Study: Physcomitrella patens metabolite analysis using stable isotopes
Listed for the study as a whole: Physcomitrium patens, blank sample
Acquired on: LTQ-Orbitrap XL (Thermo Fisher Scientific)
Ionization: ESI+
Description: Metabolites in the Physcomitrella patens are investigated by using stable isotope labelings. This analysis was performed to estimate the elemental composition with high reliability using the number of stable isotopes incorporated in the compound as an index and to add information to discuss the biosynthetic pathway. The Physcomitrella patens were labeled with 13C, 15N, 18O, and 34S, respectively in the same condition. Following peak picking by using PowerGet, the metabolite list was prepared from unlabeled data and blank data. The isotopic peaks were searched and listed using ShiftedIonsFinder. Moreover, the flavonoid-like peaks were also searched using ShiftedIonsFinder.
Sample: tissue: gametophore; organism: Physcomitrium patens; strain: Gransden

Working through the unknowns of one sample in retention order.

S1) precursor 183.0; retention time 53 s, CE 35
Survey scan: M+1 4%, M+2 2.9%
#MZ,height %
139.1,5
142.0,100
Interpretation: Likely inorganic or metal-containing ion. A better scan would help confirm this. Estimated probability 0.78.

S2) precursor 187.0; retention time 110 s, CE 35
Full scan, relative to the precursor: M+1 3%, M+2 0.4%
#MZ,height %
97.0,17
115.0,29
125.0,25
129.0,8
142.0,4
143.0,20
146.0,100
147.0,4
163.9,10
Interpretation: Likely inorganic or metal-containing ion. A better scan would help confirm this. Estimated probability 0.78.

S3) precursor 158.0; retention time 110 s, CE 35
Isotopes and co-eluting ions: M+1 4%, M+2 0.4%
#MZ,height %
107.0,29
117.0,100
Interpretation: Likely inorganic or metal-containing ion. A better scan would help confirm this. Estimated probability 0.78.
